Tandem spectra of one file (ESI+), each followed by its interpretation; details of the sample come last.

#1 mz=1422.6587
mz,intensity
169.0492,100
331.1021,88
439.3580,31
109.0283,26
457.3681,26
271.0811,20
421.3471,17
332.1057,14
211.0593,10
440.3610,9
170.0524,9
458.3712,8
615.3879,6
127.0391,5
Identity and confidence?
Small ions: 169.0492 C8H9O4+, 127.0391 C6H7O3+, 109.0283 C6H5O2+. Eluted at 5.4 min.

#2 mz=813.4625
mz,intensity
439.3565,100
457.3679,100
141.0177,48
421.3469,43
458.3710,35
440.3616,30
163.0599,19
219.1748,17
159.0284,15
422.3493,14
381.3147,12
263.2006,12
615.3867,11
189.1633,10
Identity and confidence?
[M+H]+ of C42H68O15; a weak lead is Kudzusaponin SA1, CC1(C)CC2C3=CCC4C5(C)CCC(OC6OC(C(=O)O)C(O)C(O)C6OC6OC(CO)C(O)C(O)C6O)C(C)(CO)C5CCC4(C)C3(C)CCC2(C)C(O)C1O or something close to it. Eluted at 5.5 min.
Annotated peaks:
  615.3867: C36H55O8+
  457.3679: C30H49O3+
  439.3565: C30H47O2+
  421.3469: C30H45O+
  381.3147: C27H41O+
  263.2006: C17H27O2+
  219.1748: C15H23O+
  189.1633: C14H21+
  163.0599: C6H11O5+
  159.0284: C6H7O5+
  141.0177: C6H5O4+
Structure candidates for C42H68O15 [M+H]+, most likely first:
  Kudzusaponin SA1, CC1(C)CC2C3=CCC4C5(C)CCC(OC6OC(C(=O)O)C(O)C(O)C6OC6OC(CO)C(O)C(O)C6O)C(C)(CO)C5CCC4(C)C3(C)CCC2(C)C(O)C1O, p=35%
  CC1(CO)CCC2(CO)C(O)CC3(C)C(=CCC4C5(C)CCC(OC6OC(C(=O)O)C(O)C(OC7OC(CO)C(O)C(O)C7O)C6O)C(C)(C)C5CCC43C)C2C1, p=4%
  CC1(CO)CC(O)C2(C)CCC3(C)C(=CCC4C5(C)CCC(OC6OC(C(=O)O)C(O)C(O)C6OC6OC(CO)C(O)C(O)C6O)C(C)(CO)C5CCC43C)C2C1, p=4%
  none of these, p=57%

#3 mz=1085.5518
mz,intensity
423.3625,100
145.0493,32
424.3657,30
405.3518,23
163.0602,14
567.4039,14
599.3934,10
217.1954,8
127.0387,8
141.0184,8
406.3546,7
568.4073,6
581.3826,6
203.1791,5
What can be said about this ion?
[M+H]+ of C54H84O22; probably CC1=C(O)C(=O)CC(OC2CC(C)(C)CC3C4=CCC5C6(C)CCC(OC7OC(C(=O)O)C(O)C(O)C7OC7OC(CO)C(O)C(O)C7OC7OC(CO)C(O)C(O)C7O)C(C)(CO)C6CCC5(C)C4(C)CCC23C)O1 or a near isomer. Class: Prenol lipids. Eluted at 6.0 min.
Annotated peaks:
  599.3934: C36H55O7+
  423.3625: C30H47O+
  405.3518: C30H45+
  217.1954: C16H25+
  203.1791: C15H23+
  163.0602: C6H11O5+
  145.0493: C6H9O4+
  141.0184: C6H5O4+
  127.0387: C6H7O3+
Structure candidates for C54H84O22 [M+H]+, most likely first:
  CC1=C(O)C(=O)CC(OC2CC(C)(C)CC3C4=CCC5C6(C)CCC(OC7OC(C(=O)O)C(O)C(O)C7OC7OC(CO)C(O)C(O)C7OC7OC(CO)C(O)C(O)C7O)C(C)(CO)C6CCC5(C)C4(C)CCC23C)O1, p=70%
  CC1=C(O)C(=O)CC(OC23CCC(C)(C)CC2C2=CCC4C5(C)CCC(OC6OC(C(=O)O)C(O)C(O)C6OC6OC(CO)C(O)C(O)C6OC6OC(CO)C(O)C(O)C6O)C(C)(CO)C5CCC4(C)C2(C)CC3C)O1, p=7%
  none of these, p=23%

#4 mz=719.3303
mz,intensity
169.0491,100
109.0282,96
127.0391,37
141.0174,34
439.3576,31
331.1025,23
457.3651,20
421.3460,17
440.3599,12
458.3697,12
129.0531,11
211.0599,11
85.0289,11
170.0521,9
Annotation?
Small ions: 127.0391 C6H7O3+, 109.0282 C6H5O2+. Eluted at 5.4 min.

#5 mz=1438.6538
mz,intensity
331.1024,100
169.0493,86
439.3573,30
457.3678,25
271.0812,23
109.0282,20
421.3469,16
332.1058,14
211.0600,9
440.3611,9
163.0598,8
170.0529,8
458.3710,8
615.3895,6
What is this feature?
Small ions: 169.0493 C8H9O4+, 163.0598 C6H11O5+, 109.0282 C6H5O2+. Eluted at 5.4 min.

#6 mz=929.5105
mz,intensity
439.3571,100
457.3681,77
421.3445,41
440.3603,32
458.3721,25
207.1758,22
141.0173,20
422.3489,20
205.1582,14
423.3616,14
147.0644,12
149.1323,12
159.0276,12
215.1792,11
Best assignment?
C47H77O18+; most likely C47H76O18 as [M+H]+. No structure assigned. Class: Prenol lipids. Eluted at 5.0 min.
Annotated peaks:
  457.3681: C30H49O3+
  439.3571: C30H47O2+
  423.3616: C30H47O+
  421.3445: C30H45O+
  215.1792: C16H23+
  205.1582: C14H21O+
  159.0276: C6H7O5+
  149.1323: C11H17+
  147.0644: C6H11O4+
  141.0173: C6H5O4+
Structure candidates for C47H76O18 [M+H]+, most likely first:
  CC1OC(OC2C(OC3C(OC4CCC5(C)C(CCC6(C)C5CC=C5C7CC(C)(CO)CC(O)C7(C)CCC56C)C4(C)CO)OC(C(=O)O)C(O)C3O)OCC(O)C2O)C(O)C(O)C1O, p=28%
  CC1OC(OC2C(OC3C(OC4CCC5(C)C(CCC6(C)C5CC=C5C7CC(C)(C)C(O)C(O)C7(C)CCC56C)C4(C)CO)OC(C(=O)O)C(O)C3O)OCC(O)C2O)C(O)C(O)C1O, p=3%
  none of these, p=69%

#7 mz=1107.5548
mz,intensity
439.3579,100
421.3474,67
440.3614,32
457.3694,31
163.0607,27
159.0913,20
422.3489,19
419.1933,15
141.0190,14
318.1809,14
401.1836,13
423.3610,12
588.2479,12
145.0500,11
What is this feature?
Composition C53H87O24+; not identified further. A better scan would help confirm this. Eluted at 5.0 min.

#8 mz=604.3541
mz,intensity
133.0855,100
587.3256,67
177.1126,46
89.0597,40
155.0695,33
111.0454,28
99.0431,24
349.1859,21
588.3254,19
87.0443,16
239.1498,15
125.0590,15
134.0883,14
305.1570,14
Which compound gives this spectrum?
C26H54NO14+; most likely C26H50O14 as [M+NH4]+. No structure assigned. A better scan would help confirm this. Eluted at 3.8 min.
Annotated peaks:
  587.3256: C26H51O14+ (NH3 lost)
  177.1126: C8H17O4+
  155.0695: C8H11O3+
  133.0855: C6H13O3+
  125.0590: C7H9O2+
  99.0431: C5H7O2+
  89.0597: C4H9O2+
  87.0443: C4H7O2+

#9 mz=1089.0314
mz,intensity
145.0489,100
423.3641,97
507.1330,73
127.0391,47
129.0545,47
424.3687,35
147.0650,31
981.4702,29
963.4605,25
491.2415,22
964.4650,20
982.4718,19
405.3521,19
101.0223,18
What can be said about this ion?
Small ions: 147.0650 C6H11O4+, 129.0545 C6H9O3+, 127.0391 C6H7O3+. Eluted at 6.1 min.

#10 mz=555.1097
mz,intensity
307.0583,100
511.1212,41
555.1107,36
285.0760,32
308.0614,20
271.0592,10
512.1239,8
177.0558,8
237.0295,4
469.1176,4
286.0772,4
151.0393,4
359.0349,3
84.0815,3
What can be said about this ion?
[M+Na]+ of C25H24O13; probably Biochanin A 7-(6-malonylglucoside), COc1ccc(-c2coc3cc(OC4OC(COC(=O)CC(=O)O)C(O)C(O)C4O)cc(O)c3c2=O)cc1 or a near isomer. Eluted at 4.0 min.
Annotated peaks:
  555.1107: C25H24NaO13+ precursor
  511.1212: C24H24NaO11+ (CO2 lost)
  307.0583: C16H12NaO5+
  285.0760: C16H13O5+
  271.0592: C15H11O5+
Structure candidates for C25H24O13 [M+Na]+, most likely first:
  Biochanin A 7-(6-malonylglucoside), COc1ccc(-c2coc3cc(OC4OC(COC(=O)CC(=O)O)C(O)C(O)C4O)cc(O)c3c2=O)cc1, p=6%
  COc1ccc(-c2cc(=O)c3c(O)cc(OC4OC(COC(=O)CC(=O)O)C(O)C(O)C4O)cc3o2)cc1, p=6%
  none of these, p=88%

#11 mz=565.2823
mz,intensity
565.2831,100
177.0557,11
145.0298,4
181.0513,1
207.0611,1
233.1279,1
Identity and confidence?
Composition C24H46NaO13+; not identified further. This ion alone may not settle the call. Eluted at 3.7 min.

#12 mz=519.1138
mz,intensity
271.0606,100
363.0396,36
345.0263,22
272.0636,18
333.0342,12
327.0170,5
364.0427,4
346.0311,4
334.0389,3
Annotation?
C24H23O13+; most likely C24H22O13 as [M+H]+. No structure assigned. A better scan would help confirm this. Eluted at 3.8 min.
Annotated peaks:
  271.0606: C15H11O5+

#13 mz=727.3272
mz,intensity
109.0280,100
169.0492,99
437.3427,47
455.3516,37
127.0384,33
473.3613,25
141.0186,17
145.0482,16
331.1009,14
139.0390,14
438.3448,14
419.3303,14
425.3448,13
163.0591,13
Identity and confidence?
Small ions: 169.0492 C8H9O4+, 141.0186 C6H5O4+, 139.0390 C7H7O3+, 127.0384 C6H7O3+, 109.0280 C6H5O2+. Eluted at 5.1 min.

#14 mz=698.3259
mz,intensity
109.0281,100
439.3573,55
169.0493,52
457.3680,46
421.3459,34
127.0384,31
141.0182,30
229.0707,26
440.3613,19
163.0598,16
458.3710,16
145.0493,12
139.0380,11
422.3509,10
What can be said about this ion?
Small ions: 169.0493 C8H9O4+, 163.0598 C6H11O5+, 145.0493 C6H9O4+, 141.0182 C6H5O4+, 127.0384 C6H7O3+, 109.0281 C6H5O2+. Possible markers: 163.0598 (hexose oxonium). Eluted at 5.1 min.

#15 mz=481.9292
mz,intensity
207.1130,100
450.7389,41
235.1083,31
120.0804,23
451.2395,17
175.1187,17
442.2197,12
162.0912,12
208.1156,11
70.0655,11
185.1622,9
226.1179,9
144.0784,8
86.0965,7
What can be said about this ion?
Small ions: 120.0804 C8H10N+, 86.0965 C5H12N+, 70.0655 C4H8N+. Possible markers: 120.0804 (phenylalanine immonium). Eluted at 3.5 min.

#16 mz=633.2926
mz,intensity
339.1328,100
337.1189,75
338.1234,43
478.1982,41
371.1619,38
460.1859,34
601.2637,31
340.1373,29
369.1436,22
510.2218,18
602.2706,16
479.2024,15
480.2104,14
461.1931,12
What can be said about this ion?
[M+H]+ of C34H40N4O8; best candidate, uncertain: C=CC1=C(C)C(Cc2[nH]c(C3c4[nH]c(CC5NC(=O)C(C)=C5CCO)c(C)c4C(=O)C3C(=O)OC)c(CCC(=O)O)c2C)NC1=O. Class: Tetrapyrroles and derivatives. Eluted at 4.8 min.
Annotated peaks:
  602.2706: C33H38N4O7+•
  601.2637: C33H37N4O7+ (CH4O lost)
  510.2218: C27H32N3O7+
  461.1931: C26H27N3O5+•
  460.1859: C26H26N3O5+
  371.1619: C23H21N3O2+•
  369.1436: C20H21N2O5+
  339.1328: C19H19N2O4+
  338.1234: C16H20NO7+
  337.1189: C19H17N2O4+
Structure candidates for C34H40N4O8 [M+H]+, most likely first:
  C=CC1=C(C)C(Cc2[nH]c(C3c4[nH]c(CC5NC(=O)C(C)=C5CCO)c(C)c4C(=O)C3C(=O)OC)c(CCC(=O)O)c2C)NC1=O, p=66%
  none of these, p=34%

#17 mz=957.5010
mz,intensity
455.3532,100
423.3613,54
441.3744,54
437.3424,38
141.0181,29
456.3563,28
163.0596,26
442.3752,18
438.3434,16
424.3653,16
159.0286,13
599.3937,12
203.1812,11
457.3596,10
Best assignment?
Small ions: 159.0286 C6H7O5+, 141.0181 C6H5O4+. Eluted at 5.7 min.

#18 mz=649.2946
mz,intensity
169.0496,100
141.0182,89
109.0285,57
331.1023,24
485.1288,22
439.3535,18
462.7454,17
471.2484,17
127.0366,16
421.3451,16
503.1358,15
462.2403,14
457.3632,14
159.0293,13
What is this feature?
Small ions: 169.0496 C8H9O4+, 141.0182 C6H5O4+, 109.0285 C6H5O2+. Eluted at 5.6 min.

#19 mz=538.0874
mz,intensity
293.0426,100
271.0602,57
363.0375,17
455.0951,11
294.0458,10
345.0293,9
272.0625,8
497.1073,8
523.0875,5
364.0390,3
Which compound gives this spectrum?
Candidate ion formulas, none certain: C24H22NNaO10P+ (87% of fragment height); C19H26NO13P2+ (87% of fragment height). Eluted at 4.2 min.

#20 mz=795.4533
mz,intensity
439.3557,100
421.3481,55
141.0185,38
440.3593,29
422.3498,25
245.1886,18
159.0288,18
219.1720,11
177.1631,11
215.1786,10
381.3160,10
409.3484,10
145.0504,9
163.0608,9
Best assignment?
[M+H]+ of C42H66O14; probably CC1(C)CC(=O)C2(C)CCC3(C)C(=CCC4C5(C)CCC(OC6OC(C(=O)O)C(O)C(O)C6OC6OC(CO)C(O)C(O)C6O)C(C)(CO)C5CCC43C)C2C1 or a near isomer. Eluted at 6.1 min.
Annotated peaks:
  439.3557: C30H47O2+
  215.1786: C16H23+
  177.1631: C13H21+
  163.0608: C6H11O5+
  159.0288: C6H7O5+
  141.0185: C6H5O4+

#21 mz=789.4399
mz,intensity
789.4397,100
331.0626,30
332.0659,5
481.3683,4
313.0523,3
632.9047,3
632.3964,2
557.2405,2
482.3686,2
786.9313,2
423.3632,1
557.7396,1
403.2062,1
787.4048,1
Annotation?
[M+Na]+ of C41H66O13; probably Soyasaponin IV, CC1(C)CC(O)C2(C)CCC3(C)C(=CCC4C5(C)CCC(OC6OC(C(=O)O)C(O)C(O)C6OC6OCC(O)C(O)C6O)C(C)(CO)C5CCC43C)C2C1 or a near isomer. Eluted at 6.0 min.
Annotated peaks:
  789.4397: C41H66NaO13+ precursor
  481.3683: C32H49O3+
  403.2062: C30H27O+
  331.0626: C11H16NaO10+
  313.0523: C11H14NaO9+
Structure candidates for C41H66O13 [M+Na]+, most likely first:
  Soyasaponin IV, CC1(C)CC(O)C2(C)CCC3(C)C(=CCC4C5(C)CCC(OC6OC(C(=O)O)C(O)C(O)C6OC6OCC(O)C(O)C6O)C(C)(CO)C5CCC43C)C2C1, p=22%
  none of these, p=78%

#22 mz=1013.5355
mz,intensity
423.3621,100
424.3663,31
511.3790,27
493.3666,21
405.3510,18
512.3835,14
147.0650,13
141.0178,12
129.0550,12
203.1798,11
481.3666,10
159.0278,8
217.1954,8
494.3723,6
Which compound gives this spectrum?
C51H81O20+; most likely C51H80O20 as [M+H]+. No structure assigned. Class: Prenol lipids. Eluted at 5.9 min.
Annotated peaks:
  512.3835: C33H52O4+•
  511.3790: C33H51O4+
  493.3666: C33H49O3+
  481.3666: C32H49O3+
  423.3621: C30H47O+
  405.3510: C30H45+
  217.1954: C16H25+
  203.1798: C15H23+
  159.0278: C6H7O5+
  147.0650: C6H11O4+
  141.0178: C6H5O4+
  129.0550: C6H9O3+
Structure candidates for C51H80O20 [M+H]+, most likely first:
  CC1OC(OC2C(OC3C(OC4CCC5(C)C(CCC6(C)C5CC=C5C7CC(C)(C)CC(OC=CC(=O)O)C7(C)CCC56C)C4(C)CO)OC(C(=O)O)C(O)C3O)OC(CO)C(O)C2O)C(O)C(O)C1O, p=45%
  none of these, p=55%

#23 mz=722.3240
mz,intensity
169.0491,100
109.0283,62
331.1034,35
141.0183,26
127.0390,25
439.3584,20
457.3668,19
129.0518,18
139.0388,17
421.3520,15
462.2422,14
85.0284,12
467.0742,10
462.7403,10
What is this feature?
Small ions: 141.0183 C6H5O4+, 139.0388 C7H7O3+, 127.0390 C6H7O3+, 109.0283 C6H5O2+, 85.0284 C4H5O2+. Eluted at 5.4 min.

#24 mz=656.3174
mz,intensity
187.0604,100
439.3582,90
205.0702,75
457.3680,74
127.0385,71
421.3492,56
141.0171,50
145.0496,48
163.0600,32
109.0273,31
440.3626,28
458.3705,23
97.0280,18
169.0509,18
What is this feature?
Small ions: 169.0509 C9H5N4+, 163.0600 C6H11O5+, 145.0496 C6H9O4+, 127.0385 C6H7O3+, 97.0280 C5H5O2+. Possible markers: 163.0600 (hexose oxonium). Eluted at 4.6 min.

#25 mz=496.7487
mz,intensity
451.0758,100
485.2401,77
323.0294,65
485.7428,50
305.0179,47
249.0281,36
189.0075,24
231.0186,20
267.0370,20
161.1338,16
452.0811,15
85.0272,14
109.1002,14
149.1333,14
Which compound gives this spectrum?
Not annotated. Eluted at 5.9 min.

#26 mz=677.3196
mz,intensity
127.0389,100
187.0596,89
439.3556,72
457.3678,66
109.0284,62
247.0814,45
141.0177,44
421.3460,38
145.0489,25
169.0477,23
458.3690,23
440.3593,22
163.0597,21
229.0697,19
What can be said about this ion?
Small ions: 163.0597 C6H11O5+, 127.0389 C6H7O3+, 109.0284 C6H5O2+. Possible markers: 163.0597 (hexose oxonium). Eluted at 4.8 min.

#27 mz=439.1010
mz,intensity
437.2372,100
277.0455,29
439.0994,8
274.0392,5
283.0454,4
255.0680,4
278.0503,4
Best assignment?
Composition C21H20NaO9+; not identified further. Much of the strong signal is not assigned to this ion. Eluted at 3.5 min.

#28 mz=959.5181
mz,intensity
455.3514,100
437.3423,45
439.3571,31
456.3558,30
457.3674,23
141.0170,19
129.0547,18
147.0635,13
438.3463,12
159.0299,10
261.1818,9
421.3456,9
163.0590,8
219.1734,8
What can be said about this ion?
[M+H]+ of C48H78O19; a weak lead is CC1OC(OC2C(OC3C(OC4CCC5(C)C(CCC6(C)C5CC=C5C7CC(C)(CO)CC(O)C7(C)CCC56C)C4(C)CO)OC(C(=O)O)C(O)C3O)OC(CO)C(O)C2O)C(O)C(O)C1O or something close to it. Eluted at 5.5 min.
Annotated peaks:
  457.3674: C30H49O3+
  455.3514: C30H47O3+
  439.3571: C30H47O2+
  437.3423: C30H45O2+
  421.3456: C30H45O+
  219.1734: C15H23O+
  163.0590: C6H11O5+
  129.0547: C6H9O3+
Structure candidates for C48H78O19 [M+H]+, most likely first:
  CC1OC(OC2C(OC3C(OC4CCC5(C)C(CCC6(C)C5CC=C5C7CC(C)(CO)CC(O)C7(C)CCC56C)C4(C)CO)OC(C(=O)O)C(O)C3O)OC(CO)C(O)C2O)C(O)C(O)C1O, p=15%
  soyasaponin A3, CC1OC(OC2C(OC3C(OC4CCC5(C)C(CCC6(C)C5CC=C5C7CC(C)(C)C(O)C(O)C7(C)CCC56C)C4(C)CO)OC(C(=O)O)C(O)C3O)OC(CO)C(O)C2O)C(O)C(O)C1O, p=12%
  none of these, p=73%

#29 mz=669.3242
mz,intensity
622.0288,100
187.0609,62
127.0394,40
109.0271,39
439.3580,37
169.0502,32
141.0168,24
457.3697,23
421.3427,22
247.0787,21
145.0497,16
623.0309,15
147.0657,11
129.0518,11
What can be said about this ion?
Small ions: 169.0502 C9H5N4+, 145.0497 C6H9O4+. Eluted at 4.9 min.

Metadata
Source given for the study: food metagenome
Instrument: maXis
Method: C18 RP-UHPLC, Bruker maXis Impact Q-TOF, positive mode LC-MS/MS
Material: food and beverage
Extract: ethanol
Project: Global Foodomics dataset 3500
Accession: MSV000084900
